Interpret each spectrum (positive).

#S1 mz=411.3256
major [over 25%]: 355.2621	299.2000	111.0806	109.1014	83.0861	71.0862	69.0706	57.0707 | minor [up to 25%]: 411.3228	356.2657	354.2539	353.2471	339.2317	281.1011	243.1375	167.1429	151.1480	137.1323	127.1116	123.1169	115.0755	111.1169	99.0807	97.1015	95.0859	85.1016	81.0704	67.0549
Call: Ion formula probably C28H43O2+. (p = 0.57). tR 920 s. Collision energy 30.
Peak assignments: 57.0707 C4H9+; 67.0549 C5H7+; 69.0706 C5H9+; 71.0862 C5H11+; 81.0704 C6H9+; 83.0861 C6H11+; 85.1016 C6H13+; 95.0859 C7H11+; 97.1015 C7H13+; 99.0807 C6H11O+; 109.1014 C8H13+; 111.0806 C7H11O+; 111.1169 C8H15+; 115.0755 C6H11O2+; 127.1116 C8H15O+; 137.1323 C10H17+; 151.1480 C11H19+; 167.1429 C11H19O+; 243.1375 C16H19O2+ (loss of C12H24); 299.2000 C20H27O2+ (loss of C8H16); 339.2317 C23H31O2+ (loss of C5H12); 353.2471 C24H33O2+ (loss of C4H10); 411.3228 C28H43O2+ precursor

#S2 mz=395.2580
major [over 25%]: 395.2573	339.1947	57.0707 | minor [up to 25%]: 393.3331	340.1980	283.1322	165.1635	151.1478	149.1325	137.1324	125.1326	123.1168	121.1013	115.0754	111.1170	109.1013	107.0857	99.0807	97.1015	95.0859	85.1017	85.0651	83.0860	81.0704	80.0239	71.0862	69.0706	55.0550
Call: Small ions: 165.1635 C12H21+, 149.1325 C11H17+, 137.1324 C10H17+, 125.1326 C9H17+, 121.1013 C9H13+, 115.0754 C6H11O2+, 111.1170 C8H15+, 109.1013 C8H13+, 107.0857 C8H11+, 99.0807 C6H11O+, 97.1015 C7H13+, 95.0859 C7H11+, 85.1017 C6H13+, 85.0651 C5H9O+, 83.0860 C6H11+, 81.0704 C6H9+, 80.0239 C3H2N3+, 71.0862 C5H11+, 69.0706 C5H9+. Formula: undetermined. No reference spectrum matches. The spectrum may be mixed. tR 922 s. Collision energy 30.

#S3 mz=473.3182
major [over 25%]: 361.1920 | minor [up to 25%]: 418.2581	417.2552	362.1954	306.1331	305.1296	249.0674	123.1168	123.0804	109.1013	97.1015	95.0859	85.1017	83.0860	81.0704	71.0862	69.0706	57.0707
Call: Ion C29H46O3P+, likely [M+H]+ of C29H45O3P; structure open. (p = 0.89). tR 923 s. Collision energy 30.
Peak assignments: 57.0707 C4H9+; 69.0706 C5H9+; 81.0704 C6H9+; 109.1013 C8H13+; 305.1296 C17H22O3P+ (loss of C12H24); 361.1920 C21H30O3P+ (loss of C8H16); 417.2552 C25H38O3P+ (loss of C4H8)
Candidates for C29H45O3P [M+H]+, with the chance of each: bis(2,4-ditert-butylphenyl) methyl phosphite, COP(Oc1ccc(C(C)(C)C)cc1C(C)(C)C)Oc1ccc(C(C)(C)C)cc1C(C)(C)C, p=0.29; CC(C)(C)c1ccc(OP(C)(=O)Oc2ccc(C(C)(C)C)cc2C(C)(C)C)c(C(C)(C)C)c1, p=0.09; Cc1cc(C(C)(C)C)c(OP(O)Oc2ccc(C(C)(C)C)cc2C(C)(C)C)c(C(C)(C)C)c1, p=0.04; none of these, p=0.58

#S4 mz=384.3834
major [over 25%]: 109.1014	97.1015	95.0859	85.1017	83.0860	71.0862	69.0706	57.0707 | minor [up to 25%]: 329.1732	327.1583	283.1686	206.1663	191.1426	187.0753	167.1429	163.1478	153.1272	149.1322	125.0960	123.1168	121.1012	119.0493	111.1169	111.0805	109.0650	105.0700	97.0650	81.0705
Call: Ion formula probably C24H50NO2+. (p = 0.86). tR 923 s. Collision energy 30.
Peak assignments: 57.0707 C4H9+; 69.0706 C5H9+; 71.0862 C5H11+; 81.0705 C6H9+; 83.0860 C6H11+; 85.1017 C6H13+; 95.0859 C7H11+; 97.0650 C6H9O+; 97.1015 C7H13+; 105.0700 C8H9+; 109.0650 C7H9O+; 109.1014 C8H13+; 111.0805 C7H11O+; 111.1169 C8H15+; 121.1012 C9H13+; 125.0960 C8H13O+; 149.1322 C11H17+; 153.1272 C10H17O+; 163.1478 C12H19+; 167.1429 C11H19O+

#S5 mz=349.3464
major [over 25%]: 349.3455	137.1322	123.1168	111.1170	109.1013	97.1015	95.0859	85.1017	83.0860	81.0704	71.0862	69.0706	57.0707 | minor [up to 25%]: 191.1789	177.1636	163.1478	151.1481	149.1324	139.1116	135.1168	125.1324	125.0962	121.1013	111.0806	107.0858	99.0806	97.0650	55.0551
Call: Tentatively the lipid FA 24:1 (C24H46O2, [M+H-H2O]+). (p = 0.51). tR 923 s. Collision energy 30.
Peak assignments: 55.0551 C4H7+; 57.0707 C4H9+; 69.0706 C5H9+; 71.0862 C5H11+; 81.0704 C6H9+; 83.0860 C6H11+; 85.1017 C6H13+; 95.0859 C7H11+; 97.0650 C6H9O+; 97.1015 C7H13+; 99.0806 C6H11O+; 107.0858 C8H11+; 109.1013 C8H13+; 111.0806 C7H11O+; 111.1170 C8H15+; 121.1013 C9H13+; 125.0962 C8H13O+; 125.1324 C9H17+; 135.1168 C10H15+; 137.1322 C10H17+; 139.1116 C9H15O+; 149.1324 C11H17+; 151.1481 C11H19+ (loss of C13H26O); 163.1478 C12H19+ (loss of C12H26O); 177.1636 C13H21+ (loss of C11H24O); 191.1789 C14H23+ (loss of C10H22O); 349.3455 C24H45O+ precursor

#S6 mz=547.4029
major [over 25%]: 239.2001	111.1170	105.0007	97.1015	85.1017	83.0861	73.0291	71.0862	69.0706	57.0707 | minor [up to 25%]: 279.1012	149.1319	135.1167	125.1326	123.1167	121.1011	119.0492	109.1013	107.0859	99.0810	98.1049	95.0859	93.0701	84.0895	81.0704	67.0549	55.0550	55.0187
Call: Ion C30H59O6S+, likely [M+H]+ of C30H58O6S; structure open. (p = 0.74). tR 923 s. Collision energy 30.
Peak assignments: 55.0187 C3H3O+; 55.0550 C4H7+; 57.0707 C4H9+; 67.0549 C5H7+; 69.0706 C5H9+; 71.0862 C5H11+; 73.0291 C3H5O2+; 81.0704 C6H9+; 83.0861 C6H11+; 85.1017 C6H13+; 95.0859 C7H11+; 97.1015 C7H13+; 99.0810 C6H11O+; 105.0007 C3H5O2S+; 107.0859 C8H11+; 109.1013 C8H13+; 111.1170 C8H15+; 121.1011 C9H13+; 125.1326 C9H17+; 135.1167 C10H15+; 239.2001 C15H27O2+
Candidates for C30H58O6S [M+H]+, with the chance of each: CCCCCCCCCCC(O)COC(=O)CCSCCC(=O)OCC(O)CCCCCCCCCC (in silico), p=0.08; O=C(CCSCCC(=O)OCCCCCCCCCCCCO)OCCCCCCCCCCCCO (in silico), p=0.03; none of these, p=0.89

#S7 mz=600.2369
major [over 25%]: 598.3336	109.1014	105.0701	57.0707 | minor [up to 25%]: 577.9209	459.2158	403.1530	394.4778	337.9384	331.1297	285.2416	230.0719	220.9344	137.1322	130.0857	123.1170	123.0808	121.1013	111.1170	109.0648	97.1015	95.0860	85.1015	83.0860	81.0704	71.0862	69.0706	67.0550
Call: Small ions: 137.1322 C10H17+, 123.0808 C8H11O+, 121.1013 C9H13+, 111.1170 C8H15+, 109.1014 C8H13+, 109.0648 C7H9O+, 105.0701 C8H9+, 97.1015 C7H13+, 95.0860 C7H11+, 85.1015 C6H13+, 83.0860 C6H11+, 81.0704 C6H9+, 71.0862 C5H11+, 69.0706 C5H9+. Formula: undetermined. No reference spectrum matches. tR 924 s. Collision energy 30.

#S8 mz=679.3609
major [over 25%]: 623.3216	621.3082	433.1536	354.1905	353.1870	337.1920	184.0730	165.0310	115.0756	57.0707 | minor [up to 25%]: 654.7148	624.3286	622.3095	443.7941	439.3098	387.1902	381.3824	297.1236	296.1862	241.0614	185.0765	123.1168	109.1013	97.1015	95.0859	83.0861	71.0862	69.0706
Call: Small ions: 115.0756 C6H11O2+, 109.1013 C8H13+, 97.1015 C7H13+, 95.0859 C7H11+, 83.0861 C6H11+, 71.0862 C5H11+, 69.0706 C5H9+. Formula: undetermined. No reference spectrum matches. tR 924 s. Collision energy 30.

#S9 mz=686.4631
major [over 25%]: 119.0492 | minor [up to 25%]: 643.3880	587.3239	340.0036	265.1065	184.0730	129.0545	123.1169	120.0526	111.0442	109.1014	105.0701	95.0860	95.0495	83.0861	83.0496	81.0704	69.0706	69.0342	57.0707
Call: Formula candidates: C40H64NO8+, score 0.72. The first would be C40H63NO8 as [M+H]+. Under C40H64NO8+: main product ions: 265.1065 C14H17O5+, 129.0545 C6H9O3+, 119.0492 C8H7O+, 111.0442 C6H7O2+, 109.1014 C8H13+, 105.0701 C8H9+, 95.0860 C7H11+, 83.0496 C5H7O+, 81.0704 C6H9+. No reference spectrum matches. tR 925 s. Collision energy 30.

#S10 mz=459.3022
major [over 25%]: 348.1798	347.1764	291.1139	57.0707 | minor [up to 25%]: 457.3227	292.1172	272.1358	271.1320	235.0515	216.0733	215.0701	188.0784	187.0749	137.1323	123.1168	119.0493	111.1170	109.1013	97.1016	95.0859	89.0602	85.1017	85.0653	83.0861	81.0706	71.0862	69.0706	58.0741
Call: Small ions: 109.1013 C8H13+, 95.0859 C7H11+, 83.0861 C6H11+, 81.0706 C6H9+, 69.0706 C5H9+. Formula: undetermined. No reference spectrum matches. tR 926 s. Collision energy 30.

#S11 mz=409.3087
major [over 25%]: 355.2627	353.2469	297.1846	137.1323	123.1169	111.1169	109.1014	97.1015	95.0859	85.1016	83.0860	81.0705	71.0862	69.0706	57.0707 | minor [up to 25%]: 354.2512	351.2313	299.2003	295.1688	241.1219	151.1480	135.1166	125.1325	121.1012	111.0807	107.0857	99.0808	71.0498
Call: Losses from the precursor: C4H8 to 353.2469. Small ions: 151.1480 C11H19+, 137.1323 C10H17+, 135.1166 C10H15+, 125.1325 C9H17+, 121.1012 C9H13+, 111.1169 C8H15+, 111.0807 C7H11O+, 109.1014 C8H13+, 107.0857 C8H11+, 99.0808 C6H11O+, 97.1015 C7H13+, 95.0859 C7H11+, 85.1016 C6H13+, 83.0860 C6H11+, 81.0705 C6H9+, 71.0862 C5H11+, 71.0498 C4H7O+, 69.0706 C5H9+. Formula: undetermined. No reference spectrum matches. The spectrum may be mixed. tR 926 s. Collision energy 30.

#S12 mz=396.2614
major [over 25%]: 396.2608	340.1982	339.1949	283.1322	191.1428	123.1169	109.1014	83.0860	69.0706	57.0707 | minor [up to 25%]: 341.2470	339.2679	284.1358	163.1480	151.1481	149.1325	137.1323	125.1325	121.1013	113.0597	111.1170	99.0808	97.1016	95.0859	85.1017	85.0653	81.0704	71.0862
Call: Small ions: 163.1480 C12H19+, 151.1481 C11H19+, 149.1325 C11H17+, 137.1323 C10H17+, 125.1325 C9H17+, 121.1013 C9H13+, 113.0597 C6H9O2+, 111.1170 C8H15+, 109.1014 C8H13+, 97.1016 C7H13+, 95.0859 C7H11+, 85.1017 C6H13+, 85.0653 C5H9O+, 83.0860 C6H11+, 81.0704 C6H9+, 71.0862 C5H11+, 69.0706 C5H9+. Formula: undetermined. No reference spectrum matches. tR 926 s. Collision energy 30.

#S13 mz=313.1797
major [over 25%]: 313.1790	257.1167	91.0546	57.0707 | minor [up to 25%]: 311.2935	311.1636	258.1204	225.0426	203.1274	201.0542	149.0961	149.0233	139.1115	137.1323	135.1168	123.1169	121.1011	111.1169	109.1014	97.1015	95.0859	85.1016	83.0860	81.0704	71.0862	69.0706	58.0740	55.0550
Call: Ion formula probably C20H25O3+. (p = 0.60). tR 927 s. Collision energy 30.
Peak assignments: 55.0550 C4H7+; 57.0707 C4H9+; 69.0706 C5H9+; 71.0862 C5H11+; 81.0704 C6H9+; 83.0860 C6H11+; 85.1016 C6H13+; 91.0546 C7H7+; 95.0859 C7H11+; 97.1015 C7H13+; 109.1014 C8H13+; 111.1169 C8H15+; 121.1011 C9H13+ (loss of C11H12O3); 139.1115 C9H15O+ (loss of C11H10O2); 149.0233 C8H5O3+ (loss of C12H20); 313.1790 C20H25O3+ precursor
Candidates for C20H24O3 [M+H]+, with the chance of each: CC(C)(C)c1cc(C=C2C(=O)C=CC2=O)cc(C(C)(C)C)c1O, p=0.14; CC(C)(C)c1cc(C2=CC(=O)C=CC2=O)cc(C(C)(C)C)c1O, p=0.09; none of these, p=0.77

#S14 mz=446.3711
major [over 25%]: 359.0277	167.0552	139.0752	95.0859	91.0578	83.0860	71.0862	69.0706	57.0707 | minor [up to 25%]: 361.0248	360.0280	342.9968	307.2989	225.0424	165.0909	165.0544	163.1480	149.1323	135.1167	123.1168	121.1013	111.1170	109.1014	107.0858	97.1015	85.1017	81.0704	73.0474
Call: Small ions: 163.1480 C12H19+, 149.1323 C11H17+, 135.1167 C10H15+, 121.1013 C9H13+, 111.1170 C8H15+, 109.1014 C8H13+, 107.0858 C8H11+, 97.1015 C7H13+, 95.0859 C7H11+, 85.1017 C6H13+, 83.0860 C6H11+, 81.0704 C6H9+, 71.0862 C5H11+, 69.0706 C5H9+. Formula: undetermined. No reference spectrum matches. The spectrum may be mixed. tR 929 s. Collision energy 30.

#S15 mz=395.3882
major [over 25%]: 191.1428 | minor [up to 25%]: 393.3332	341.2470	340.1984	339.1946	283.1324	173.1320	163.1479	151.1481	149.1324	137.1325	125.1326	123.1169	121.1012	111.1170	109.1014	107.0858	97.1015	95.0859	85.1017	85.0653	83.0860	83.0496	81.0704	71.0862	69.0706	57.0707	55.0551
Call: Ion formula probably C26H51O2+. The spectrum may be mixed. tR 929 s. Collision energy 30.

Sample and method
Organism or sample type: Cricetulus griseus
Instrument: Thermo Q Exactive Orbitrap
Extract: acidified chloroform/methanol (1:2)
Material: Golgi membrane from CHO cells
This injection: chromatography: Reversed phase; ACQUITY BEH C8 column (2.1 × 100 mm, 1.7 µm); Golgi membrane sample
Study: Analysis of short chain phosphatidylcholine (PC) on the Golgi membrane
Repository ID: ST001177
